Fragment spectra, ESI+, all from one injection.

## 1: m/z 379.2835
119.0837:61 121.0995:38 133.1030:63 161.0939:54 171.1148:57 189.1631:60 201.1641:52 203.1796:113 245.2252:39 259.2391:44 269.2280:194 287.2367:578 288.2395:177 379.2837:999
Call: C23H39O4+; most likely C23H38O4 as [M+H]+. No structure assigned. RT 9.8 min.
Annotated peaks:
- 379.2837 C23H39O4+ precursor
- 287.2367 C20H31O+ (loss of C3H8O3)
- 259.2391 C19H31+
- 245.2252 C18H29+
- 189.1631 C14H21+
- 171.1148 C13H15+
- 161.0939 C11H13O+
- 121.0995 C9H13+
- 119.0837 C9H11+

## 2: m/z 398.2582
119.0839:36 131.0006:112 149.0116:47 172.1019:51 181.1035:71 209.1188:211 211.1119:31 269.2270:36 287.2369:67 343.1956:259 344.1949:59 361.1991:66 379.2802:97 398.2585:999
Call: No annotation. RT 9.8 min.

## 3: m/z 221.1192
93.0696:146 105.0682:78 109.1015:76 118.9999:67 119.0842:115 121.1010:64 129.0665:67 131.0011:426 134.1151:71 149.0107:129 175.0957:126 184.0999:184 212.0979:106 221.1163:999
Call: Small ions: 109.1015 C8H13+. RT 9.8 min.

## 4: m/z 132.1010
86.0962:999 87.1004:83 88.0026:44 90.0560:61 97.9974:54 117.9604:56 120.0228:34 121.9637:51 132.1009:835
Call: [M+H]+ of C6H13NO2; a weak lead is Leucine, CC(C)CC(N)C(=O)O or something close to it. Class: Carboxylic acids and derivatives. A better scan would help confirm this. RT 10.2 min.
Chance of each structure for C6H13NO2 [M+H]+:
- 59% Leucine, CC(C)CC(N)C(=O)O
- 5% Isoleucine, CCC(C)C(N)C(=O)O
- 36% none of these
Annotated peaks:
- 132.1009 C6H14NO2+ precursor
- 86.0962 C5H12N+ (loss of CH2O2)

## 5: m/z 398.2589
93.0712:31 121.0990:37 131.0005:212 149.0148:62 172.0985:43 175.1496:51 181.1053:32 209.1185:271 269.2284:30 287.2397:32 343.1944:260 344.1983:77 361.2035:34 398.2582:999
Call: Unassigned. RT 9.8 min.

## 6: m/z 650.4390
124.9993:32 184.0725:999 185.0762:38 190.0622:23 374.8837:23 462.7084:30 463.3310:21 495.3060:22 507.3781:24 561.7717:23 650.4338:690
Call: C33H65NO9P+; most likely C33H64NO9P as [M+H]+. No structure assigned. RT 9.7 min.
Annotated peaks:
- 650.4338 C33H65NO9P+ precursor
- 184.0725 C5H15NO4P+

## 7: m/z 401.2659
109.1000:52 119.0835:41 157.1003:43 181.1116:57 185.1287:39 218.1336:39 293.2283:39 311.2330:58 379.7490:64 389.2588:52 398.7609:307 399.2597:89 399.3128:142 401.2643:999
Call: Ion formula probably C23H38NaO4+. This ion alone may not settle the call. RT 9.7 min.

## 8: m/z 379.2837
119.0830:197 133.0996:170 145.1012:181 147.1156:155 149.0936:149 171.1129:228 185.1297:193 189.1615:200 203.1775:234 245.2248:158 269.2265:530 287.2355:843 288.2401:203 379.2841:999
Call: C23H39O4+; most likely C23H38O4 as [M+H]+. No structure assigned. Class: Glycerolipids. RT 9.8 min.
Annotated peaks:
- 379.2841 C23H39O4+ precursor
- 287.2355 C20H31O+ (loss of C3H8O3)
- 245.2248 C18H29+
- 203.1775 C15H23+
- 189.1615 C14H21+
- 147.1156 C11H15+
- 145.1012 C11H13+
- 133.0996 C10H13+

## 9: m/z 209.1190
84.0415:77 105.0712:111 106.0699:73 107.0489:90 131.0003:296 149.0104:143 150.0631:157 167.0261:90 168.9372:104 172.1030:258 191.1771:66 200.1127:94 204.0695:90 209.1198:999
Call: Unknown. RT 9.8 min.

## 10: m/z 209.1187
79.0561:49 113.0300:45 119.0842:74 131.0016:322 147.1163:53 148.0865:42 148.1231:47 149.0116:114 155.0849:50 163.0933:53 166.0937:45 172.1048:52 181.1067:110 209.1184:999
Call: Small ions: 155.0849 C12H11+, 147.1163 C11H15+. RT 9.7 min.

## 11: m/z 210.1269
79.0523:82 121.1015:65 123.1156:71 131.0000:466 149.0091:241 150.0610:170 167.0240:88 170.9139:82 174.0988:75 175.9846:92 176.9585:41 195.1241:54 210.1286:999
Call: Small ions: 121.1015 C9H13+. RT 10.2 min.

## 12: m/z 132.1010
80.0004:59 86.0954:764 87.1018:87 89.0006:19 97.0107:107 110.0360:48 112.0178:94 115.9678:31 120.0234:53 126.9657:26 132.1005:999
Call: C6H14NO2+; most likely C6H13NO2 as [M+H]+. No structure assigned. A better scan would help confirm this. RT 10.2 min.
Chance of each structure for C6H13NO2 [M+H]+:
- 41% Leucine, CC(C)CC(N)C(=O)O
- 59% none of these
Annotated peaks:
- 132.1005 C6H14NO2+ precursor
- 86.0954 C5H12N+ (loss of CH2O2)

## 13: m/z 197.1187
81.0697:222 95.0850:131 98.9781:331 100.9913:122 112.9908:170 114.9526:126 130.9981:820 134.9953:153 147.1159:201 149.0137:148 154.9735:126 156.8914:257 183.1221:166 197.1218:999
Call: Small ions: 81.0697 C6H9+. RT 9.9 min.

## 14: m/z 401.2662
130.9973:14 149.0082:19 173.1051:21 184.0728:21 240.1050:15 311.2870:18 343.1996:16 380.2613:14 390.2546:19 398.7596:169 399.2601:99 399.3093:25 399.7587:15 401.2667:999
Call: Composition C23H38NaO4+; not identified further. This ion alone may not settle the call. RT 9.8 min.

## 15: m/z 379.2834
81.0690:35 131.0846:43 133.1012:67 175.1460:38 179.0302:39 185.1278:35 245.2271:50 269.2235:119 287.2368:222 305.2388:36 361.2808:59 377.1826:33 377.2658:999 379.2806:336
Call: Composition C23H39O4+; not identified further. RT 9.9 min.

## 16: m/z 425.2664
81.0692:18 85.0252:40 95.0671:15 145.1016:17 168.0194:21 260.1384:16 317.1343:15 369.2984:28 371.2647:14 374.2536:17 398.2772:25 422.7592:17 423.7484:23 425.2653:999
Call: Ion formula probably C25H38NaO4+. This ion alone may not settle the call. RT 9.7 min.

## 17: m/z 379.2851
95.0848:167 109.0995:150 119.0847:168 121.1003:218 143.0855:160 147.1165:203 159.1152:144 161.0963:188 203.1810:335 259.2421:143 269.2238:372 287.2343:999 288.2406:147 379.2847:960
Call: C23H39O4+; most likely C23H38O4 as [M+H]+. No structure assigned. RT 9.8 min.
Annotated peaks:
- 379.2847 C23H39O4+ precursor
- 287.2343 C20H31O+ (loss of C3H8O3)
- 269.2238 C20H29+
- 259.2421 C19H31+
- 159.1152 C12H15+
- 147.1165 C11H15+
- 143.0855 C11H11+
- 121.1003 C9H13+
- 119.0847 C9H11+
- 109.0995 C8H13+
- 95.0848 C7H11+

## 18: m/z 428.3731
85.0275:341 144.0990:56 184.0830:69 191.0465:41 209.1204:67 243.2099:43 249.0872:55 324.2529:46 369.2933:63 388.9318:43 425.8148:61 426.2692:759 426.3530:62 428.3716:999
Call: Ion formula probably C25H50NO4+. RT 9.7 min.

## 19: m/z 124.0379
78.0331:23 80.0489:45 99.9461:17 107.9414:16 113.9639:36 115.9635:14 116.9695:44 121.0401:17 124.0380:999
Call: C6H6NO2+; most likely C6H5NO2 as [M+H]+. No structure assigned. RT 10.1 min.

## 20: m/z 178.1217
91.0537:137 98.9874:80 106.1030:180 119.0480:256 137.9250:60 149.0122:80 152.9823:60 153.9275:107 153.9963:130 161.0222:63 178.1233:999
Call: Mass differences fit C3H9N to 119.0480. Small ions: 91.0537 C7H7+. RT 10.1 min.

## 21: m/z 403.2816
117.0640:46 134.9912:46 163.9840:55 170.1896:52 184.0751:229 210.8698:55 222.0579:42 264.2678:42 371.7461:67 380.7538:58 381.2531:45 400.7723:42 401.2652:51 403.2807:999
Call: Small ions: 170.1896 C11H24N+, 117.0640 C4H9N2O2+. RT 10.2 min.

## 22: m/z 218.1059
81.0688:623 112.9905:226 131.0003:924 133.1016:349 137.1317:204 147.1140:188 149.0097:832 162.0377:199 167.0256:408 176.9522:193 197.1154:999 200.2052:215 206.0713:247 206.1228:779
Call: Small ions: 81.0688 C6H9+. RT 9.9 min.

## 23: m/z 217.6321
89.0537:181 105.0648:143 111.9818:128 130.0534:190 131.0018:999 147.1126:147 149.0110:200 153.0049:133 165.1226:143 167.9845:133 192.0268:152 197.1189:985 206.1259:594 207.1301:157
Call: Unassigned. RT 9.9 min.

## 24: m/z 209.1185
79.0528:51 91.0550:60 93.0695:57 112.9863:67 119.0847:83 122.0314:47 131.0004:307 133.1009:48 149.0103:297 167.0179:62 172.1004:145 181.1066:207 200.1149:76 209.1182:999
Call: Small ions: 133.1009 C10H13+, 93.0695 C7H9+. RT 9.8 min.

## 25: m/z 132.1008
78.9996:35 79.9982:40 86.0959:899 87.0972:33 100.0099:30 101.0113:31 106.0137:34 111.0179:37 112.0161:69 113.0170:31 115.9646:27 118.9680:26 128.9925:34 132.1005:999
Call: [M+H]+ of C6H13NO2; a weak lead is Leucine, CC(C)CC(N)C(=O)O or something close to it. A better scan would help confirm this. RT 9.7 min.
Chance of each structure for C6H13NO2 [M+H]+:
- 51% Leucine, CC(C)CC(N)C(=O)O
- 6% Isoleucine, CCC(C)C(N)C(=O)O
- 43% none of these
Annotated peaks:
- 132.1005 C6H14NO2+ precursor
- 86.0959 C5H12N+ (loss of CH2O2)

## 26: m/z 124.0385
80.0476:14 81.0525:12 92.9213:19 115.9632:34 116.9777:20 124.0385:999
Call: Ion formula probably C6H6NO2+. RT 10.1 min.

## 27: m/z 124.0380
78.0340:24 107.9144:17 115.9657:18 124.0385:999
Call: Ion formula probably C6H6NO2+. A better scan would help confirm this. RT 10.0 min.

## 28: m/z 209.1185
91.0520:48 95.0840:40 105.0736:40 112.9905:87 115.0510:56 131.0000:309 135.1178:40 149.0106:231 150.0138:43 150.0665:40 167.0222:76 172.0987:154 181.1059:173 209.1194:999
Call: Mass differences fit C2H2O3 to 135.1178. RT 9.8 min.

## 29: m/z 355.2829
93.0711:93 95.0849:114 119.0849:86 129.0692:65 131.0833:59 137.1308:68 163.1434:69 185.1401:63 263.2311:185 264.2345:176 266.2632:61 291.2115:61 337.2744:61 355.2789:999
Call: Ion formula probably C21H39O4+. RT 9.9 min.

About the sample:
Organism: Mus musculus
Instrument: maXis
Run details: health: autism spectrum disorder model
Project: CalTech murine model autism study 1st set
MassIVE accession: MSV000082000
